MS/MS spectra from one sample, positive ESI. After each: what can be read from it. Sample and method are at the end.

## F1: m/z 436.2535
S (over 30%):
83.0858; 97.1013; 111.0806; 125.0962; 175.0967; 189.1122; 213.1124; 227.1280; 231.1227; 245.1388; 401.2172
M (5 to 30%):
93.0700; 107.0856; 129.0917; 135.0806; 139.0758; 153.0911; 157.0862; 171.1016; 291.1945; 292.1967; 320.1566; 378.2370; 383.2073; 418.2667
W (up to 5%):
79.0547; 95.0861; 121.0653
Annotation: Best ion formula, uncertain: C20H38NO9+. tR 4.1 min.
Annotated peaks: 79.0547: C6H7+ | 83.0858: C6H11+ | 93.0700: C7H9+ | 95.0861: C7H11+ | 97.1013: C7H13+ | 107.0856: C8H11+ | 111.0806: C7H11O+ | 121.0653: C8H9O+ | 125.0962: C8H13O+ | 129.0917: C7H13O2+ | 135.0806: C9H11O+ | 139.0758: C8H11O2+ | 153.0911: C9H13O2+ | 157.0862: C8H13O3+ | 171.1016: C9H15O3+ | 175.0967: C8H15O4+ | 189.1122: C9H17O4+ | 213.1124: C11H17O4+ | 227.1280: C12H19O4+ | 231.1227: C11H19O5+ | 245.1388: C12H21O5+ loss of C8H17NO4 | 383.2073: C20H31O7+ loss of 2 H2O + NH3 | 401.2172: C20H33O8+ loss of H2O + NH3

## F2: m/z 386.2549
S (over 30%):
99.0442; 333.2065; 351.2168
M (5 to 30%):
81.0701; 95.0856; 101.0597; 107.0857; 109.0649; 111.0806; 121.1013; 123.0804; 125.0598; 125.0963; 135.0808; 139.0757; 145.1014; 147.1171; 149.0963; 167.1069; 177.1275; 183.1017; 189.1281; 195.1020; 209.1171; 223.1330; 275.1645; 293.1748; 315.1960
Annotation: Best ion formula, uncertain: C20H36NO6+. Estimated probability 0.85. tR 4.0 min.
Annotated peaks: 81.0701: C6H9+ | 95.0856: C7H11+ | 99.0442: C5H7O2+ | 101.0597: C5H9O2+ | 107.0857: C8H11+ | 109.0649: C7H9O+ | 111.0806: C7H11O+ | 121.1013: C9H13+ | 123.0804: C8H11O+ | 125.0598: C7H9O2+ | 125.0963: C8H13O+ | 135.0808: C9H11O+ | 139.0757: C8H11O2+ | 145.1014: C11H13+ | 147.1171: C11H15+ | 149.0963: C10H13O+ | 167.1069: C10H15O2+ | 177.1275: C12H17O+ | 183.1017: C10H15O3+ | 189.1281: C13H17O+ loss of C7H19NO5 | 195.1020: C11H15O3+ loss of C9H21NO3 | 209.1171: C12H17O3+ loss of C8H19NO3 | 223.1330: C13H19O3+ loss of C7H17NO3 | 275.1645: C17H23O3+ loss of C3H13NO3 | 293.1748: C17H25O4+ loss of C3H11NO2 | 315.1960: C20H27O3+ loss of H9NO3 | 333.2065: C20H29O4+ loss of 2 H2O + NH3 | 351.2168: C20H31O5+ loss of H2O + NH3

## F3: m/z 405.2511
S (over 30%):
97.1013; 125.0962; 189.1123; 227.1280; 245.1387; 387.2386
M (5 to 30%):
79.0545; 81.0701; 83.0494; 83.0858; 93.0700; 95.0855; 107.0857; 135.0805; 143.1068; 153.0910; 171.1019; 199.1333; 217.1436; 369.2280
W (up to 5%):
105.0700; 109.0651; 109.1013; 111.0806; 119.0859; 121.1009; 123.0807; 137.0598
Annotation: Best ion formula, uncertain: C20H37O8+. tR 4.2 min.
Annotated peaks: 79.0545: C6H7+ | 81.0701: C6H9+ | 83.0494: C5H7O+ | 83.0858: C6H11+ | 93.0700: C7H9+ | 95.0855: C7H11+ | 97.1013: C7H13+ | 107.0857: C8H11+ | 109.0651: C7H9O+ | 109.1013: C8H13+ | 111.0806: C7H11O+ | 125.0962: C8H13O+ | 135.0805: C9H11O+ | 137.0598: C8H9O2+ | 143.1068: C8H15O2+ | 153.0910: C9H13O2+ | 171.1019: C9H15O3+ | 189.1123: C9H17O4+ | 199.1333: C11H19O3+ | 217.1436: C11H21O4+ loss of C9H16O4 | 227.1280: C12H19O4+ loss of C8H18O4 | 245.1387: C12H21O5+ loss of C8H16O3 | 369.2280: C20H33O6+ loss of 2 H2O | 387.2386: C20H35O7+ loss of H2O

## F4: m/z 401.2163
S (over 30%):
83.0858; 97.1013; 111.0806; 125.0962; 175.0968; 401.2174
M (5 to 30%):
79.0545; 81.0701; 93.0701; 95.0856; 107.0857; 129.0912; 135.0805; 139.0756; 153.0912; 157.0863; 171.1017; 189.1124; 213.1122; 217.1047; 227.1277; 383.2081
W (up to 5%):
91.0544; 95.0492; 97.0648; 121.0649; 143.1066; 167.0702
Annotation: Best ion formula, uncertain: C20H33O8+. Estimated probability 0.70. tR 4.1 min.
Annotated peaks: 79.0545: C6H7+ | 81.0701: C6H9+ | 83.0858: C6H11+ | 93.0701: C7H9+ | 95.0856: C7H11+ | 97.1013: C7H13+ | 107.0857: C8H11+ | 111.0806: C7H11O+ | 121.0649: C8H9O+ | 125.0962: C8H13O+ | 129.0912: C7H13O2+ | 135.0805: C9H11O+ | 139.0756: C8H11O2+ | 153.0912: C9H13O2+ | 157.0863: C8H13O3+ | 171.1017: C9H15O3+ | 175.0968: C8H15O4+ | 189.1124: C9H17O4+ | 213.1122: C11H17O4+ loss of C9H16O4 | 227.1277: C12H19O4+ loss of C8H14O4 | 383.2081: C20H31O7+ loss of H2O | 401.2174: C20H33O8+ precursor

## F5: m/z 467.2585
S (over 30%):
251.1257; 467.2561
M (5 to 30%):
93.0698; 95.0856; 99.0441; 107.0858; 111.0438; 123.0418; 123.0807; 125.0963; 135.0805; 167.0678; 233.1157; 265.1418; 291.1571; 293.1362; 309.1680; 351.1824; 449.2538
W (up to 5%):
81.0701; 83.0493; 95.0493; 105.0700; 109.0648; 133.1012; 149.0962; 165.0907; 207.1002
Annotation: By mass alone: 135.0805 C9H11O+, 125.0963 C8H13O+, 123.0807 C8H11O+, 107.0858 C8H11+, 99.0441 C5H7O2+, 95.0856 C7H11+, 93.0698 C7H9+. tR 4.1 min.

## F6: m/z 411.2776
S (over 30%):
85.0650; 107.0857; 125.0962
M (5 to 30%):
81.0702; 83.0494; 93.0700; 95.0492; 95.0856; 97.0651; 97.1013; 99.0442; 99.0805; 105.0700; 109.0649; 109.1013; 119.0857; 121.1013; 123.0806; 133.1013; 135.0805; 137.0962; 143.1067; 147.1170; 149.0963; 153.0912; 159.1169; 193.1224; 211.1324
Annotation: By mass alone: 159.1169 C12H15+, 149.0963 C10H13O+, 147.1170 C11H15+, 143.1067 C8H15O2+, 137.0962 C9H13O+, 135.0805 C9H11O+, 133.1013 C10H13+, 125.0962 C8H13O+, 123.0806 C8H11O+, 121.1013 C9H13+, 119.0857 C9H11+, 109.1013 C8H13+, 109.0649 C7H9O+, 107.0857 C8H11+, 105.0700 C8H9+, 99.0805 C6H11O+, 99.0442 C5H7O2+, 97.1013 C7H13+, 97.0651 C6H9O+, 95.0856 C7H11+, 95.0492 C6H7O+, 93.0700 C7H9+, 85.0650 C5H9O+, 83.0494 C5H7O+, 81.0702 C6H9+. tR 4.0 min.

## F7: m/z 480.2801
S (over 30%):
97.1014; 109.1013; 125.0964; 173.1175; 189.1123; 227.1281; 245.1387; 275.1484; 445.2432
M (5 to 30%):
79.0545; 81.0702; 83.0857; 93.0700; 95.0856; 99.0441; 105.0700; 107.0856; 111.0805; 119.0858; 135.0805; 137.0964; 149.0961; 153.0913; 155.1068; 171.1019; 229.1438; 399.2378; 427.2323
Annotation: Best ion formula, uncertain: C22H42NO10+. tR 4.1 min.
Annotated peaks: 79.0545: C6H7+ | 81.0702: C6H9+ | 83.0857: C6H11+ | 93.0700: C7H9+ | 95.0856: C7H11+ | 97.1014: C7H13+ | 99.0441: C5H7O2+ | 105.0700: C8H9+ | 107.0856: C8H11+ | 109.1013: C8H13+ | 111.0805: C7H11O+ | 119.0858: C9H11+ | 125.0964: C8H13O+ | 135.0805: C9H11O+ | 137.0964: C9H13O+ | 149.0961: C10H13O+ | 153.0913: C9H13O2+ | 155.1068: C9H15O2+ | 171.1019: C9H15O3+ | 173.1175: C9H17O3+ | 189.1123: C9H17O4+ | 227.1281: C12H19O4+ | 229.1438: C12H21O4+ | 245.1387: C12H21O5+ | 275.1484: C13H23O6+ | 399.2378: C21H35O7+ loss of CH7NO3 | 427.2323: C22H35O8+ loss of 2 H2O + NH3 | 445.2432: C22H37O9+ loss of H2O + NH3

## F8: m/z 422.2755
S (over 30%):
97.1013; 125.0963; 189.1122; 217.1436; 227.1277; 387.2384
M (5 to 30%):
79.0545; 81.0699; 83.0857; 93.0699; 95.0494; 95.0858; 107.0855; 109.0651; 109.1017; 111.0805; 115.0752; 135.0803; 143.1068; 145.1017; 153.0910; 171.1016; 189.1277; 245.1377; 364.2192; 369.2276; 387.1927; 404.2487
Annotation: Best ion formula, uncertain: C20H40NO8+. tR 4.2 min.
Annotated peaks: 79.0545: C6H7+ | 81.0699: C6H9+ | 83.0857: C6H11+ | 93.0699: C7H9+ | 95.0494: C6H7O+ | 95.0858: C7H11+ | 97.1013: C7H13+ | 107.0855: C8H11+ | 109.0651: C7H9O+ | 109.1017: C8H13+ | 111.0805: C7H11O+ | 115.0752: C6H11O2+ | 125.0963: C8H13O+ | 135.0803: C9H11O+ | 143.1068: C8H15O2+ | 145.1017: C11H13+ | 153.0910: C9H13O2+ | 171.1016: C9H15O3+ | 189.1122: C9H17O4+ | 189.1277: C13H17O+ | 217.1436: C11H21O4+ | 227.1277: C12H19O4+ loss of C8H21NO4 | 245.1377: C12H21O5+ loss of C8H19NO3 | 369.2276: C20H33O6+ loss of 2 H2O + NH3 | 387.2384: C20H35O7+ loss of H2O + NH3

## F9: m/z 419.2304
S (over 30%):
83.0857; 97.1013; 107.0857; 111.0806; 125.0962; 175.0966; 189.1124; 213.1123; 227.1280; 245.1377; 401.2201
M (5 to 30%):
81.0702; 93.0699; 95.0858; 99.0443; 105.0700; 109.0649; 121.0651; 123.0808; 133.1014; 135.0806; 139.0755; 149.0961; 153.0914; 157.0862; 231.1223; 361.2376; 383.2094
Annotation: Best ion formula, uncertain: C20H35O9+. This ion alone may not settle the call. Estimated probability 0.52. tR 4.1 min.
Annotated peaks: 81.0702: C6H9+ | 83.0857: C6H11+ | 93.0699: C7H9+ | 95.0858: C7H11+ | 97.1013: C7H13+ | 99.0443: C5H7O2+ | 105.0700: C8H9+ | 107.0857: C8H11+ | 109.0649: C7H9O+ | 111.0806: C7H11O+ | 121.0651: C8H9O+ | 123.0808: C8H11O+ | 125.0962: C8H13O+ | 133.1014: C10H13+ | 135.0806: C9H11O+ | 139.0755: C8H11O2+ | 149.0961: C10H13O+ | 153.0914: C9H13O2+ | 157.0862: C8H13O3+ | 175.0966: C8H15O4+ | 189.1124: C9H17O4+ | 213.1123: C11H17O4+ | 227.1280: C12H19O4+ loss of C8H16O5 | 231.1223: C11H19O5+ loss of C9H16O4 | 245.1377: C12H21O5+ loss of C8H14O4

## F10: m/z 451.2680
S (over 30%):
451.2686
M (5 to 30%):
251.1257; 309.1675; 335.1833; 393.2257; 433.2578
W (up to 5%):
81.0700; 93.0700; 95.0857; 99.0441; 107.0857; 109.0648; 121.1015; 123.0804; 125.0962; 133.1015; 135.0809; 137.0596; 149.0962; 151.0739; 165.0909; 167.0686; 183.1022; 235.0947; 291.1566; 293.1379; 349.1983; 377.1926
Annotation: Best ion formula, uncertain: C23H40NaO7+. The call may need more than this one scan. Estimated probability 0.60. tR 4.2 min.
Annotated peaks: 81.0700: C6H9+ | 93.0700: C7H9+ | 95.0857: C7H11+ | 99.0441: C5H7O2+ | 107.0857: C8H11+ | 109.0648: C7H9O+ | 121.1015: C9H13+ | 123.0804: C8H11O+ | 125.0962: C8H13O+ | 133.1015: C10H13+ | 135.0809: C9H11O+ | 137.0596: C8H9O2+ | 149.0962: C10H13O+ | 151.0739: C7H12NaO2+ | 165.0909: C10H13O2+ | 167.0686: C7H12NaO3+ | 183.1022: C10H15O3+ | 235.0947: C11H16NaO4+ | 251.1257: C12H20NaO4+ | 291.1566: C15H24NaO4+ loss of C8H16O3 | 309.1675: C15H26NaO5+ loss of C8H14O2 | 335.1833: C17H28NaO5+ loss of C6H12O2 | 349.1983: C18H30NaO5+ loss of C5H10O2 | 377.1926: C19H30NaO6+ loss of C4H10O | 393.2257: C20H34NaO6+ loss of C3H6O | 433.2578: C23H38NaO6+ loss of H2O | 451.2686: C23H40NaO7+ precursor

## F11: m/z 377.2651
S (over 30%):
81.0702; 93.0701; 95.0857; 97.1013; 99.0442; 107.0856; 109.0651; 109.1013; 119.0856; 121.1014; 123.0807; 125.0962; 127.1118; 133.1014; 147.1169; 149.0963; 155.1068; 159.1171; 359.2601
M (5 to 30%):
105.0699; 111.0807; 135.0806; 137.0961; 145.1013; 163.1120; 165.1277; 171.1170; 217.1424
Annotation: By mass alone: 171.1170 C13H15+, 165.1277 C11H17O+, 163.1120 C11H15O+, 159.1171 C12H15+, 155.1068 C9H15O2+, 149.0963 C10H13O+, 147.1169 C11H15+, 145.1013 C11H13+, 135.0806 C9H11O+, 133.1014 C10H13+, 127.1118 C8H15O+, 125.0962 C8H13O+, 123.0807 C8H11O+, 121.1014 C9H13+, 119.0856 C9H11+, 111.0807 C7H11O+, 109.1013 C8H13+, 109.0651 C7H9O+, 107.0856 C8H11+, 105.0699 C8H9+, 99.0442 C5H7O2+, 97.1013 C7H13+, 95.0857 C7H11+, 93.0701 C7H9+, 81.0702 C6H9+. Formula candidates: C18H37N2O6+, score 0.48. tR 4.0 min.

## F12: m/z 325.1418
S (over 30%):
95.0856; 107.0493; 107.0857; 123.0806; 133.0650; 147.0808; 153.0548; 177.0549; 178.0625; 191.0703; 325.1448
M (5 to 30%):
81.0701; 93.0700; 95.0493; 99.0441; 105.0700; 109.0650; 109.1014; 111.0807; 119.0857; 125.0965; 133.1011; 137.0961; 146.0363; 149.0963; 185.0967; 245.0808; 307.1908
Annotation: Formula candidates: C13H26O7P+, score 0.73; C18H22NaO4+, score 0.09. If right, neutral C13H25O7P, [M+H]+. Assuming C13H26O7P+: fragment formulas: 191.0703 C11H11O3+, 177.0549 C10H9O3+, 153.0548 C8H9O3+, 149.0963 C10H13O+, 147.0808 C10H11O+, 137.0961 C9H13O+, 133.1011 C10H13+, 133.0650 C9H9O+, 125.0965 C8H13O+, 123.0806 C8H11O+, 119.0857 C9H11+, 111.0807 C7H11O+, 109.1014 C8H13+, 109.0650 C7H9O+, 107.0857 C8H11+, 107.0493 C7H7O+, 105.0700 C8H9+, 99.0441 C5H7O2+, 95.0856 C7H11+, 95.0493 C6H7O+, 93.0700 C7H9+, 81.0701 C6H9+. tR 4.1 min.

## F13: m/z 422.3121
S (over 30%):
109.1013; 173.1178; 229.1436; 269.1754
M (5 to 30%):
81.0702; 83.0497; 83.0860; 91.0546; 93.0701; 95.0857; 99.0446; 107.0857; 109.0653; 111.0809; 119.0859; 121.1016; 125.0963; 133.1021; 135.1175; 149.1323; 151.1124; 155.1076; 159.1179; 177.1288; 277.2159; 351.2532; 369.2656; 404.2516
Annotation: Likely the lipid MG 18:1;O3 (C21H40O7, [M+NH4]+). Estimated probability 0.71. tR 4.0 min.
Annotated peaks: 81.0702: C6H9+ | 83.0497: C5H7O+ | 83.0860: C6H11+ | 91.0546: C7H7+ | 93.0701: C7H9+ | 95.0857: C7H11+ | 99.0446: C5H7O2+ | 107.0857: C8H11+ | 109.0653: C7H9O+ | 109.1013: C8H13+ | 111.0809: C7H11O+ | 119.0859: C9H11+ | 121.1016: C9H13+ | 125.0963: C8H13O+ | 133.1021: C10H13+ | 135.1175: C10H15+ | 149.1323: C11H17+ | 151.1124: C10H15O+ | 155.1076: C9H15O2+ | 159.1179: C12H15+ | 173.1178: C9H17O3+ | 229.1436: C12H21O4+ loss of C9H23NO3 | 277.2159: C18H29O2+ loss of C3H15NO5 | 351.2532: C21H35O4+ loss of H9NO3 | 369.2656: C21H37O5+ loss of 2 H2O + NH3

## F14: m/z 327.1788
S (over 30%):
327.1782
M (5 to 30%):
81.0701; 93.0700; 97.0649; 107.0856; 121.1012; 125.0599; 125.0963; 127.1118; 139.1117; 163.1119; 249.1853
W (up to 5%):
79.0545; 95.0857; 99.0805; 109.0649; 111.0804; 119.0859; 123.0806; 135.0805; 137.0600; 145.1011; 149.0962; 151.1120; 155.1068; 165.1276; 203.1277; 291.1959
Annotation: By mass alone: 165.1276 C11H17O+, 163.1119 C11H15O+, 155.1068 C9H15O2+, 151.1120 C10H15O+, 149.0962 C10H13O+, 145.1011 C11H13+, 139.1117 C9H15O+, 135.0805 C9H11O+, 127.1118 C8H15O+, 125.0963 C8H13O+, 125.0599 C7H9O2+, 123.0806 C8H11O+, 121.1012 C9H13+, 119.0859 C9H11+, 109.0649 C7H9O+, 107.0856 C8H11+, 99.0805 C6H11O+, 97.0649 C6H9O+, 95.0857 C7H11+, 93.0700 C7H9+, 81.0701 C6H9+, 79.0545 C6H7+. tR 4.0 min.

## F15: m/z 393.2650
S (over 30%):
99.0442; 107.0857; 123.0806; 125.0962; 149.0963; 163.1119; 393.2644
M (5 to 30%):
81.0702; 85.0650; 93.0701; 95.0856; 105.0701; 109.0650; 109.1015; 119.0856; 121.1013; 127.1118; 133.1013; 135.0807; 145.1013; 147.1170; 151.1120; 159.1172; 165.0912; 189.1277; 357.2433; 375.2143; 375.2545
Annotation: Best ion formula, uncertain: C23H37O5+. This scan alone may not settle the call. Estimated probability 0.76. tR 4.0 min.
Annotated peaks: 81.0702: C6H9+ | 85.0650: C5H9O+ | 93.0701: C7H9+ | 95.0856: C7H11+ | 99.0442: C5H7O2+ | 105.0701: C8H9+ | 107.0857: C8H11+ | 109.0650: C7H9O+ | 109.1015: C8H13+ | 119.0856: C9H11+ | 121.1013: C9H13+ | 123.0806: C8H11O+ | 125.0962: C8H13O+ | 127.1118: C8H15O+ | 133.1013: C10H13+ | 135.0807: C9H11O+ | 145.1013: C11H13+ | 147.1170: C11H15+ | 149.0963: C10H13O+ | 151.1120: C10H15O+ | 159.1172: C12H15+ | 163.1119: C11H15O+ | 165.0912: C10H13O2+ | 189.1277: C13H17O+ | 357.2433: C23H33O3+ loss of 2 H2O | 375.2545: C23H35O4+ loss of H2O | 393.2644: C23H37O5+ precursor

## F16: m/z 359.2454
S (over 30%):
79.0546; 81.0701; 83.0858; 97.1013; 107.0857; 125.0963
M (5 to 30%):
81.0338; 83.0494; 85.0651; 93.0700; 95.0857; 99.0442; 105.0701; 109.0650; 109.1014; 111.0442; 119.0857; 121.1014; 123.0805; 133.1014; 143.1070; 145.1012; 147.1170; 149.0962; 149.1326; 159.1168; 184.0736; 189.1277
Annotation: By mass alone: 159.1168 C12H15+, 149.1326 C11H17+, 149.0962 C10H13O+, 147.1170 C11H15+, 145.1012 C11H13+, 143.1070 C8H15O2+, 133.1014 C10H13+, 125.0963 C8H13O+, 123.0805 C8H11O+, 121.1014 C9H13+, 119.0857 C9H11+, 111.0442 C6H7O2+, 109.1014 C8H13+, 109.0650 C7H9O+, 107.0857 C8H11+, 105.0701 C8H9+, 99.0442 C5H7O2+, 97.1013 C7H13+, 95.0857 C7H11+, 93.0700 C7H9+, 85.0651 C5H9O+, 83.0858 C6H11+, 83.0494 C5H7O+, 81.0701 C6H9+, 81.0338 C5H5O+, 79.0546 C6H7+. Formula candidates: C20H31N4O2+, score 0.19. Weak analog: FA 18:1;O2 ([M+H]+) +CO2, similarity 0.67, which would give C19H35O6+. tR 4.0 min.

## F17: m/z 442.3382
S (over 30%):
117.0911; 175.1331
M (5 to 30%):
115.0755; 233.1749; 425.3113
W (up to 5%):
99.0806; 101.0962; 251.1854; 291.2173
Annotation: Likely PPG (7), CC(O)COC(C)COC(C)COC(C)COC(C)COC(C)COC(C)CO (C21H44O8, [M+NH4]+). Class: Organooxygen compounds. Estimated probability 0.76. tR 4.0 min.
Ranked candidates for C21H44O8 [M+NH4]+: PPG (7), CC(O)COC(C)COC(C)COC(C)COC(C)COC(C)COC(C)CO (0.76) | CC(O)COCC(C)OCC(C)OCC(C)OCC(C)OCC(C)OCC(C)O (0.04) | none of these (0.20)
Annotated peaks: 99.0806: C6H11O+ | 115.0755: C6H11O2+ | 117.0911: C6H13O2+ | 175.1331: C9H19O3+ | 233.1749: C12H25O4+ | 251.1854: C12H27O5+ loss of C9H21NO3 | 425.3113: C21H45O8+ loss of NH3

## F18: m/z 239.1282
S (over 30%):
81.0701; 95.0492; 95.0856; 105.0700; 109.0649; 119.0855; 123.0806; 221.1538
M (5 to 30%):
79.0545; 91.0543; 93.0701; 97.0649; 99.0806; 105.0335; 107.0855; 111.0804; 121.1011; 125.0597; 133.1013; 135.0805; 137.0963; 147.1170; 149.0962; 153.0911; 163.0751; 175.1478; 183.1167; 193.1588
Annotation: C13H19O4+; most likely C13H18O4 as [M+H]+. No structure assigned. Estimated probability 0.75. tR 4.1 min.
Annotated peaks: 79.0545: C6H7+ loss of C7H12O4 | 81.0701: C6H9+ loss of C7H10O4 | 91.0543: C7H7+ loss of C6H12O4 | 93.0701: C7H9+ loss of C6H10O4 | 95.0492: C6H7O+ loss of C7H12O3 | 95.0856: C7H11+ loss of C6H8O4 | 97.0649: C6H9O+ loss of C7H10O3 | 99.0806: C6H11O+ loss of C7H8O3 | 105.0335: C7H5O+ loss of C6H14O3 | 105.0700: C8H9+ loss of C5H10O4 | 107.0855: C8H11+ loss of C5H8O4 | 109.0649: C7H9O+ loss of C6H10O3 | 111.0804: C7H11O+ loss of C6H8O3 | 119.0855: C9H11+ loss of C4H8O4 | 121.1011: C9H13+ loss of C4H6O4 | 123.0806: C8H11O+ loss of C5H8O3 | 125.0597: C7H9O2+ loss of C6H10O2 | 133.1013: C10H13+ loss of C3H6O4 | 135.0805: C9H11O+ loss of C4H8O3 | 137.0963: C9H13O+ loss of C4H6O3 | 147.1170: C11H15+ loss of C2H4O4 | 149.0962: C10H13O+ loss of C3H6O3 | 153.0911: C9H13O2+ loss of C4H6O2 | 163.0751: C10H11O2+ loss of C3H8O2

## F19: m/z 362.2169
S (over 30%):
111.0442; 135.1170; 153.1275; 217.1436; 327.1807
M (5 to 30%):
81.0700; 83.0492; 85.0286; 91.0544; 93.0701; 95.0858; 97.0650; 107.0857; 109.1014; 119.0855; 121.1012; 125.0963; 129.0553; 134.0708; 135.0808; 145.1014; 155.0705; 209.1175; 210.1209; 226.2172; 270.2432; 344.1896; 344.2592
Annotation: Best ion formula, uncertain: C17H32NO7+. The call may need more than this one scan. Estimated probability 0.61. tR 4.1 min.
Annotated peaks: 81.0700: C6H9+ | 83.0492: C5H7O+ | 85.0286: C4H5O2+ | 91.0544: C7H7+ | 93.0701: C7H9+ | 95.0858: C7H11+ | 97.0650: C6H9O+ | 107.0857: C8H11+ | 109.1014: C8H13+ | 111.0442: C6H7O2+ | 119.0855: C9H11+ | 121.1012: C9H13+ | 125.0963: C8H13O+ | 129.0553: C6H9O3+ | 135.0808: C9H11O+ | 135.1170: C10H15+ | 145.1014: C11H13+ | 153.1275: C10H17O+ | 155.0705: C8H11O3+ | 217.1436: C11H21O4+ loss of C6H11NO3 | 226.2172: C14H28NO+ loss of C3H4O6 | 327.1807: C17H27O6+ loss of H2O + NH3

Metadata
Organism listed for the study: Homo sapiens
Mass spectrometer: Q Exactive
Setting: house
Extract: ethanol
Material: surface swab
Project: Homechem LCMS data
Tags: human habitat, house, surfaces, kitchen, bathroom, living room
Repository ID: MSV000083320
